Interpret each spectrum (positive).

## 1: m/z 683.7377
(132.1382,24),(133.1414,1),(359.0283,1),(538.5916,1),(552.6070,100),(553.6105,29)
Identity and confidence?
Likely inorganic or metal-containing ion. A better scan would help confirm this. It comes off at 67.3 min.

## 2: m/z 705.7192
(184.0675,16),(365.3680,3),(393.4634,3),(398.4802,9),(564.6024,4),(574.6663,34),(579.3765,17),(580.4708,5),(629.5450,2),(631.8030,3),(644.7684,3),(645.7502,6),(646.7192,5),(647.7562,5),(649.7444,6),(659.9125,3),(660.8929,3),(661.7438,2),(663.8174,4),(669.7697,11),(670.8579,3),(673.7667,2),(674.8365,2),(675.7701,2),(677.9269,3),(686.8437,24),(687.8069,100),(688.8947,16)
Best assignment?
Tentative composition C46H93N2O2+. Another ion of the same compound would help confirm this. It comes off at 67.7 min.

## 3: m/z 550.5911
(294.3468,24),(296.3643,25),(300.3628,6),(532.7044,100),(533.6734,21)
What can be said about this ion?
Likely inorganic or metal-containing ion. A better scan would help confirm this. It comes off at 67.1 min.

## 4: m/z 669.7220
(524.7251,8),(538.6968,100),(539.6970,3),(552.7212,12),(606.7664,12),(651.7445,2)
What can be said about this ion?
Likely inorganic or metal-containing ion. It comes off at 67.2 min.

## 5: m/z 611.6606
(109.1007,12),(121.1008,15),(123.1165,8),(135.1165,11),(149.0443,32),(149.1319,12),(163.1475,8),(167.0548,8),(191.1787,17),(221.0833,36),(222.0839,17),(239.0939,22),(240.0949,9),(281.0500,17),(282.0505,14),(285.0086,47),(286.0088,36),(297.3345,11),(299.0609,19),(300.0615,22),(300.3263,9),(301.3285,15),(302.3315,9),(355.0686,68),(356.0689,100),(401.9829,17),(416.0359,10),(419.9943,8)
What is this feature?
By mass alone: 163.1475 C12H19+, 149.1319 C11H17+, 135.1165 C10H15+, 123.1165 C9H15+, 121.1008 C9H13+, 109.1007 C8H13+. No confident formula. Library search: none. It comes off at 67.7 min.

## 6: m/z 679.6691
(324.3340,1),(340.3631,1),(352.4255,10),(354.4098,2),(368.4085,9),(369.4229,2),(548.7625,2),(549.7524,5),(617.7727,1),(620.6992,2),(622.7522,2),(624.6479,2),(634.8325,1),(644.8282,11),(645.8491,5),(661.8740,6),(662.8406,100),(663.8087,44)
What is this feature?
Likely inorganic or metal-containing ion. It comes off at 66.8 min.

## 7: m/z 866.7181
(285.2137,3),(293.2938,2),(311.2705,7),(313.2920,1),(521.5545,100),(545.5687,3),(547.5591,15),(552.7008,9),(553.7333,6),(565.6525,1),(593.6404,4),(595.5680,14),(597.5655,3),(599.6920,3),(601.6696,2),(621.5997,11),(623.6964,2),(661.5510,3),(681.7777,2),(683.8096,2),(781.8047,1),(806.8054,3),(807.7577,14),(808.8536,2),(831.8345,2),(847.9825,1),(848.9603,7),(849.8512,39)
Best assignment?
Tentative composition C55H96NO6+. It comes off at 67.9 min.

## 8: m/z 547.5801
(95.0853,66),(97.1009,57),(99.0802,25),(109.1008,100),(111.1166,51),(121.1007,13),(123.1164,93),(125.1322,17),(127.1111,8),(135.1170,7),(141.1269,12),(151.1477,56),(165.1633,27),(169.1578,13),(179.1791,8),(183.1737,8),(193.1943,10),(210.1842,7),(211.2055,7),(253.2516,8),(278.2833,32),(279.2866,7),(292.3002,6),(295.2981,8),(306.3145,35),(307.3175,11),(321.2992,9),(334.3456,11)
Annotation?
Main product ions: 151.1477 C11H19+, 123.1164 C9H15+, 111.1166 C8H15+, 109.1008 C8H13+, 97.1009 C7H13+, 95.0853 C7H11+. Tentative composition C38H75O+. It comes off at 67.0 min.

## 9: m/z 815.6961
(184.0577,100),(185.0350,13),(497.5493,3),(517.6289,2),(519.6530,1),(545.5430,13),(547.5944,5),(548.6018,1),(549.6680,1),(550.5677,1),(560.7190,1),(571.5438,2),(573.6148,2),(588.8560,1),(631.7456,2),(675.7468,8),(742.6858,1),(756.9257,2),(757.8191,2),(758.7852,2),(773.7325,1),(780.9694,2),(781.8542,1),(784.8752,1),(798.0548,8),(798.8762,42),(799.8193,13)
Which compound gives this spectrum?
Tentative composition C47H96N2O6P+. Much of the strong signal is not assigned to this ion. It comes off at 67.4 min.

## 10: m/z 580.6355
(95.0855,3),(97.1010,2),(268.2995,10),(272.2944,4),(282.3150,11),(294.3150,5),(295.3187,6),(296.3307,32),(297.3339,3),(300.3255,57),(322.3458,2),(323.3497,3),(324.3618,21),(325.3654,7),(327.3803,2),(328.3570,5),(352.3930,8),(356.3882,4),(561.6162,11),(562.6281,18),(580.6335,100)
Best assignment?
Mass differences fit H2O to 562.6281. Peaks explained: 562.6281 C39H80N+, 324.3618 C22H46N+, 300.3255 C19H42NO+, 296.3307 C20H42N+, 282.3150 C19H40N+, 268.2995 C18H38N+. C39H82NO+; most likely C39H81NO as [M+H]+. No structure assigned. It comes off at 68.1 min.

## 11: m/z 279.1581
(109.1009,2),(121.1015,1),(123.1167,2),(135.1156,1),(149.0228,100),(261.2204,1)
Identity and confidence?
Tentatively Dibutyl phthalate, CCCCOC(=O)c1ccccc1C(=O)OCCCC or a related isomer (C16H22O4, [M+H]+). It comes off at 67.2 min.
Ranked candidates for C16H22O4 [M+H]+: Dibutyl phthalate, CCCCOC(=O)c1ccccc1C(=O)OCCCC: 0.52 | Diisobutyl phthalate, CC(C)COC(=O)c1ccccc1C(=O)OCC(C)C: 0.07 | MEHP, CCCCC(CC)COC(=O)c1ccccc1C(=O)O: 0.05 | not listed: 0.36

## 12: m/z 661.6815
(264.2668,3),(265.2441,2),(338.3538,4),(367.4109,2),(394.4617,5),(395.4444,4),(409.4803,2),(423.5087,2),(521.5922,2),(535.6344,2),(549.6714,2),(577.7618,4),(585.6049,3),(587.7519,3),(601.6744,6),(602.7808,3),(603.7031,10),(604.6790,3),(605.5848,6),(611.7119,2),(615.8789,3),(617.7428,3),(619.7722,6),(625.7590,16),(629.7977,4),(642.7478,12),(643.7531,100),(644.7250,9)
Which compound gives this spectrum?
Likely inorganic or metal-containing ion. It comes off at 68.0 min.

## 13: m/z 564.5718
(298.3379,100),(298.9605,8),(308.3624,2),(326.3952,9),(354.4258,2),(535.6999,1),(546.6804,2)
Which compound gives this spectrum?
Tentative composition C37H74NO2+. A better scan would help confirm this. Much of the strong signal is not assigned to this ion. It comes off at 68.1 min.

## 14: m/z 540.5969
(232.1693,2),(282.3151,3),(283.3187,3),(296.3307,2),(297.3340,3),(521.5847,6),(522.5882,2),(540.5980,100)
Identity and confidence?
Tentative composition C36H76NO+. What was isolated is the M+2 isotope of that ion. It comes off at 67.1 min.

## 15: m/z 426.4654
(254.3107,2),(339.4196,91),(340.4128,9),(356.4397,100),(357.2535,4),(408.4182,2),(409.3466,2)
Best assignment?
Composition C28H60NO+; not identified further. A better scan would help confirm this. It comes off at 67.5 min.

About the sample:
Organism: Homo sapiens
Mass spectrometer: LTQ Orbitrap Velos
Method: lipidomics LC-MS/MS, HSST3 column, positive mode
Time: 24 h
Material: primary lung fibroblasts
Treatment: mock infection (control)
Data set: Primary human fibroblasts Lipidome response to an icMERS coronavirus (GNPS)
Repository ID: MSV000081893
